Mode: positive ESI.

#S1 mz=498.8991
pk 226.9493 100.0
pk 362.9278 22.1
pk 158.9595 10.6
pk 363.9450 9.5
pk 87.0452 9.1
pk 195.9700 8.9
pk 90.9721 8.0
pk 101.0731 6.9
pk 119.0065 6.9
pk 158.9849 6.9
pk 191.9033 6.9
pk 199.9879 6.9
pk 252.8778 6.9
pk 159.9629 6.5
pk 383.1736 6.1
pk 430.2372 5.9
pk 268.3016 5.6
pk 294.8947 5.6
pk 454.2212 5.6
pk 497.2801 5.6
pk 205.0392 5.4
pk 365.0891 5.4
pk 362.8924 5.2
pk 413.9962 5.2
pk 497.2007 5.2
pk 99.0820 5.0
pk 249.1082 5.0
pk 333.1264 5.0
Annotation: Reads as inorganic or metal-containing ion. A better scan would help confirm this. Confidence 0.64. It comes off at 10.1 min.

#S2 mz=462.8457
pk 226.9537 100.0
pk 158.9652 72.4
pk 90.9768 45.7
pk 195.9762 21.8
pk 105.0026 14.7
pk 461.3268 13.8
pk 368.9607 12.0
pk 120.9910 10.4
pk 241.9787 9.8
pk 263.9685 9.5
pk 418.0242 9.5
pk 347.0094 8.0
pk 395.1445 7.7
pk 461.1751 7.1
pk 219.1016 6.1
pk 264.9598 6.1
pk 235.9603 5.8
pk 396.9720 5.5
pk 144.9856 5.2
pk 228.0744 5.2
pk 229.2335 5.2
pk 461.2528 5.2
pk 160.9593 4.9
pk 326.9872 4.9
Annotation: Reads as inorganic or metal-containing ion. A better scan would help confirm this. Confidence 0.74. It comes off at 10.1 min.

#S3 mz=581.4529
pk 581.4527 100.0 <C33H61N2O6+ precursor>
pk 327.2257 71.2 <C17H31N2O4+>
pk 299.1953 34.9 <C15H27N2O4+>
pk 300.1998 17.3
pk 578.6601 12.6
pk 328.2314 10.4
pk 399.9377 9.3
pk 561.1294 6.0
pk 81.0666 5.4
pk 83.0877 5.4
pk 409.2551 5.3
pk 579.6618 4.7
pk 147.1192 4.5
pk 158.9603 4.4
pk 202.9708 4.2
pk 252.1296 4.2
pk 183.0630 4.1
pk 282.1124 4.1
pk 444.9178 4.1
pk 524.1030 4.1
pk 578.3375 4.1
pk 216.0018 3.8
pk 263.9678 3.8
pk 246.9611 3.6
pk 579.3582 3.6
pk 238.8995 3.5
pk 251.0289 3.5
pk 331.9586 3.5
Annotation: Tentative composition C33H61N2O6+. Confidence 0.54. It comes off at 10.0 min.
Structure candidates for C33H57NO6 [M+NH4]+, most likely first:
CCC(C)C(CC(O)CCC(Cc1ccc(OC)c(OCCCOC)c1)C(C)C)C(=O)NCC1(OC)CCCC1 0.11
other 0.89

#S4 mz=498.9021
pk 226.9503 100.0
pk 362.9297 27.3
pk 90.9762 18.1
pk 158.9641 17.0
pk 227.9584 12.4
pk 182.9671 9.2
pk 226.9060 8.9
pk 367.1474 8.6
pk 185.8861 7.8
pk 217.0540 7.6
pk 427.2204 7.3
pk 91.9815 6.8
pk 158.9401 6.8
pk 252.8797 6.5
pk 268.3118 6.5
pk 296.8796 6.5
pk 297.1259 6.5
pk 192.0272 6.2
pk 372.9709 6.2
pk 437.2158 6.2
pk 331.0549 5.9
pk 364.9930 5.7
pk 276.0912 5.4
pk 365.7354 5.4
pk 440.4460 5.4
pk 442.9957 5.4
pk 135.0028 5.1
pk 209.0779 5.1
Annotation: Reads as inorganic or metal-containing ion. A better scan would help confirm this. Confidence 0.52. It comes off at 10.1 min.

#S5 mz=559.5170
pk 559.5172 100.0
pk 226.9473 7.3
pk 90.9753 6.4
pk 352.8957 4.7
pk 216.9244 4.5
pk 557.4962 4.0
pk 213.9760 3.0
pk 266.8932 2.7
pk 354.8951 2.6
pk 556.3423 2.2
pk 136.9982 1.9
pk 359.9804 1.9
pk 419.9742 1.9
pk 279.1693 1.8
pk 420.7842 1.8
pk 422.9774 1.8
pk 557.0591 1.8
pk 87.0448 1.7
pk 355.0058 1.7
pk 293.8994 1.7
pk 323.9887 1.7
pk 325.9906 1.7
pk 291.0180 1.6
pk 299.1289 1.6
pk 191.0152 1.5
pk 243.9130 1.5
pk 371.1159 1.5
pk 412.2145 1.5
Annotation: Tentative composition C34H68N2NaO2+. Another ion of the same compound would help confirm this. It comes off at 10.3 min.

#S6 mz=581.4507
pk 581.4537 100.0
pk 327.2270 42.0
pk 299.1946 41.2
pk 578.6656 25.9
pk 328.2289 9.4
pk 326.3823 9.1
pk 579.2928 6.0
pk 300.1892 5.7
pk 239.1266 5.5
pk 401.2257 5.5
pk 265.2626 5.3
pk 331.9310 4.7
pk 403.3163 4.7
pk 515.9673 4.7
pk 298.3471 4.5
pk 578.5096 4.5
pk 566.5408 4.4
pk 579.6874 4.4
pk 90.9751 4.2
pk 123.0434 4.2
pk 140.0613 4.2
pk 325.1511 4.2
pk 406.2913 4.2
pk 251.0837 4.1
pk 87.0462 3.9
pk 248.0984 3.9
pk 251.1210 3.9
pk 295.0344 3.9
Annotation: Tentative composition C36H62NaO4+. A better scan would help confirm this. It comes off at 10.0 min.

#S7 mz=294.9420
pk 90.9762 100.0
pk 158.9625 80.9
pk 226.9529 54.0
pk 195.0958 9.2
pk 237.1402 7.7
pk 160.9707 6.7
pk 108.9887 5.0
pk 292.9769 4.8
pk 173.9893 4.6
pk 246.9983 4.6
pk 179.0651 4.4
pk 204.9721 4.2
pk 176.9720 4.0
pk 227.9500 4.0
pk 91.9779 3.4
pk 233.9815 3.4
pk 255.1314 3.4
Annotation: Reads as salt cluster ion (C4O4F6Na3+). Confidence 0.97. It comes off at 10.2 min.

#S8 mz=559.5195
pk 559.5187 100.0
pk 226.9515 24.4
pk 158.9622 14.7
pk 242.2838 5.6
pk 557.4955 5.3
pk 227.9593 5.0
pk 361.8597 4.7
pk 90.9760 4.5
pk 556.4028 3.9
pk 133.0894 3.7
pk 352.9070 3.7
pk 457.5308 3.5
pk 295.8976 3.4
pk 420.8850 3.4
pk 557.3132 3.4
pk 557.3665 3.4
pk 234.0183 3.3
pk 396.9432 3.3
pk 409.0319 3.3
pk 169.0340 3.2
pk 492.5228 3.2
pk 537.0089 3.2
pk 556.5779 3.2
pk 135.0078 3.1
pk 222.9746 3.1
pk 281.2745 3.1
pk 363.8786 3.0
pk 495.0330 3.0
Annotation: Tentative composition C34H68N2NaO2+. Another ion of the same compound would help confirm this. It comes off at 10.3 min.

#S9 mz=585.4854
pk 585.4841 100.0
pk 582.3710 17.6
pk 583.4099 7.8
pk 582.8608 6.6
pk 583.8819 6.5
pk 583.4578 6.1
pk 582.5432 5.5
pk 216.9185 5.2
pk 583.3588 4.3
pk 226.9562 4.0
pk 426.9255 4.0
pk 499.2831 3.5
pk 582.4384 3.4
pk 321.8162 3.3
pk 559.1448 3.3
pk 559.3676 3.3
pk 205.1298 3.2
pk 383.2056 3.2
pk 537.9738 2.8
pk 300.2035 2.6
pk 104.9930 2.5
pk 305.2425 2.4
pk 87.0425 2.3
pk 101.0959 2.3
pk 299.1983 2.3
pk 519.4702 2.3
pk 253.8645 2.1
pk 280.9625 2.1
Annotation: Tentative composition C36H66NaO4+. A better scan would help confirm this. It comes off at 10.1 min.

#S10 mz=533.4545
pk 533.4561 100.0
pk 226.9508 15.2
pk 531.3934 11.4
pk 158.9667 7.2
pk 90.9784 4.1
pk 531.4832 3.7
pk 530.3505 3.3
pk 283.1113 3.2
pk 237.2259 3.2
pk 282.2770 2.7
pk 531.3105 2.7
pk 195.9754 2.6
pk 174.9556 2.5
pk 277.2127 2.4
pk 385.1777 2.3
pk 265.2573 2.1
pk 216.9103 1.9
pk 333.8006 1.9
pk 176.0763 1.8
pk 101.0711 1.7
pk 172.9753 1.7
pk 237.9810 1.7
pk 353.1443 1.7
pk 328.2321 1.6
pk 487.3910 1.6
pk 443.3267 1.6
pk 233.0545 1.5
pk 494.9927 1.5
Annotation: The ion is C32H62NaO4+. Another ion of the same compound would help confirm this. It comes off at 10.0 min.

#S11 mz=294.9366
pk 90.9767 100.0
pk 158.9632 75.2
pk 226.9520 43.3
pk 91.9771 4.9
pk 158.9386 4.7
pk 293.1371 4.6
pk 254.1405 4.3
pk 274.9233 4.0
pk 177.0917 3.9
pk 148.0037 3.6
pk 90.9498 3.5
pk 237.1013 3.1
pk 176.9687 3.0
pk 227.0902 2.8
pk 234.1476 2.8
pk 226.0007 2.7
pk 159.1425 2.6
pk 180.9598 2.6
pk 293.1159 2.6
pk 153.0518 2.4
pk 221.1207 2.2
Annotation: Reads as inorganic or metal-containing ion. Confidence 0.80. It comes off at 10.2 min.

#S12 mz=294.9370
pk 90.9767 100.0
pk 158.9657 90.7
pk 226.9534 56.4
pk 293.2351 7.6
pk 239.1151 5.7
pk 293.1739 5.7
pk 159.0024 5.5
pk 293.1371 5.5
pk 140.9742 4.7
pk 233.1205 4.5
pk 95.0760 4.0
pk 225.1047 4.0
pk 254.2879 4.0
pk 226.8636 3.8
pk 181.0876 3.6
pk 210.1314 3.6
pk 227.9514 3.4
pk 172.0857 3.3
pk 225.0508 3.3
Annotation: Reads as inorganic or metal-containing ion. Confidence 0.80. It comes off at 10.2 min.

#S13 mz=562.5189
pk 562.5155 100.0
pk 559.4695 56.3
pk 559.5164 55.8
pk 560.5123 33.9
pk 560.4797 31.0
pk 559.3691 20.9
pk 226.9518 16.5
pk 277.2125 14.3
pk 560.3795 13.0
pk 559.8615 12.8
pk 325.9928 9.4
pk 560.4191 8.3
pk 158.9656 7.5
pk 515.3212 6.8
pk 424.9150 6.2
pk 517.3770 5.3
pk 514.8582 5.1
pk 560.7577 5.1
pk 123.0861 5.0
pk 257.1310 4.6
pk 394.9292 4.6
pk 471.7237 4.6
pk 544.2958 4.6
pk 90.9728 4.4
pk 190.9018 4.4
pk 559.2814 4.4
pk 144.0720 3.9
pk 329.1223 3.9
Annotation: Tentative composition C36H68NO3+. A better scan would help confirm this. Some main peaks are unassigned, so the spectrum may be mixed. It comes off at 10.0 min.

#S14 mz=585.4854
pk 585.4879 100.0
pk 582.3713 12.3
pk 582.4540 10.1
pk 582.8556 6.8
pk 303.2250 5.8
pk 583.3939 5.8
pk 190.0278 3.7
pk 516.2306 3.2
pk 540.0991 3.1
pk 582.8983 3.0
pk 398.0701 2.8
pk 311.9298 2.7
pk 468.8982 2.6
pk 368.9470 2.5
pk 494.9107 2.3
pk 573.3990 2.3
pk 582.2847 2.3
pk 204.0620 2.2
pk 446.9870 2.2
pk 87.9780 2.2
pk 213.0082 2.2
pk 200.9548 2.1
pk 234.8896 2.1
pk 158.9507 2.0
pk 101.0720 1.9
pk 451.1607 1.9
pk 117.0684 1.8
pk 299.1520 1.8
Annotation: Tentative composition C36H66NaO4+. A better scan would help confirm this. It comes off at 10.1 min.

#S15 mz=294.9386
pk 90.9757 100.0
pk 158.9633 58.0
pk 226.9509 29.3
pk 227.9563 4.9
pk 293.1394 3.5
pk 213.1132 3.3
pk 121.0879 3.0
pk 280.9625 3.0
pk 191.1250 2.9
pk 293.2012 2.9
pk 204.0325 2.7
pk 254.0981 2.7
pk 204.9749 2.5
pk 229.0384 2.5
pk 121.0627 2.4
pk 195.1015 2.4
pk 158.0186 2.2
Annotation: Reads as inorganic or metal-containing ion. Confidence 0.80. It comes off at 10.1 min.

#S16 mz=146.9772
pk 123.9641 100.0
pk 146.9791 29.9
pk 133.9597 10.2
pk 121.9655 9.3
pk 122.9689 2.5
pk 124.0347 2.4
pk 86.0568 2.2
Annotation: Reads as inorganic or metal-containing ion. Confidence 0.80. It comes off at 10.3 min.

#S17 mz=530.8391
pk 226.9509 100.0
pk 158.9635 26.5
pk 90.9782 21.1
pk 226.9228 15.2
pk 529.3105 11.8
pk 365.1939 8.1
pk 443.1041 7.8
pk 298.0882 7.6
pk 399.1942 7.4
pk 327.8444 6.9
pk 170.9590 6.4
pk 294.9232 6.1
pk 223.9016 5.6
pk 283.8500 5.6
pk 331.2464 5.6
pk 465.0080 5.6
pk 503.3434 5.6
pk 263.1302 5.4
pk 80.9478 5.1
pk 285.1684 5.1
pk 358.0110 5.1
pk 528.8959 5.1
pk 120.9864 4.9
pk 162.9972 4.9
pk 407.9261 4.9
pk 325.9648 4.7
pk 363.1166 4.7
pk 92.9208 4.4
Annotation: Reads as salt cluster ion (C5H9O12Cl2Na7K+). A better scan would help confirm this. Confidence 0.84. It comes off at 10.1 min.

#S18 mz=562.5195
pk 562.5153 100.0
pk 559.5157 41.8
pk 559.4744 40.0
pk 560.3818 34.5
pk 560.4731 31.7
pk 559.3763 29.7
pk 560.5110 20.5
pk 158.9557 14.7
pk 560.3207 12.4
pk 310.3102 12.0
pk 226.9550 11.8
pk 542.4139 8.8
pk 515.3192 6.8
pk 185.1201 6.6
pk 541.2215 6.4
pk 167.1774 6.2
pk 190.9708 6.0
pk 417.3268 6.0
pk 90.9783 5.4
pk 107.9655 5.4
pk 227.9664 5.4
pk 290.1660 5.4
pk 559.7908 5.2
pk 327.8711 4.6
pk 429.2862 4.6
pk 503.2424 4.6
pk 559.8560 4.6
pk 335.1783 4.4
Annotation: Tentative composition C36H68NO3+. A better scan would help confirm this. Some main peaks are unassigned, so the spectrum may be mixed. It comes off at 10.0 min.

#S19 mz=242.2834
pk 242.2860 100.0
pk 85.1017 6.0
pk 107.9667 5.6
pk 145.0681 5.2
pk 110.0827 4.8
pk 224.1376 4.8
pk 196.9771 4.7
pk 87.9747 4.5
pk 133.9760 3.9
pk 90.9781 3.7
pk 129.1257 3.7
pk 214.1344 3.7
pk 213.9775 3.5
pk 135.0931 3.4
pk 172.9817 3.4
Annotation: Tentative composition C16H36N+. It comes off at 10.0 min.

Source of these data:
Organism or sample type: Homo sapiens
Acquired on: impact
Study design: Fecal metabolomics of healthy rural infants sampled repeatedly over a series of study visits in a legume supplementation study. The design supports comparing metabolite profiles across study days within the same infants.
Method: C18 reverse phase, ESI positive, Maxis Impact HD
Material: feces
Time: day 6
Extract: ethanol-water (9:1)
Clinical group: healthy
Dataset: Malawi Legume Study
MassIVE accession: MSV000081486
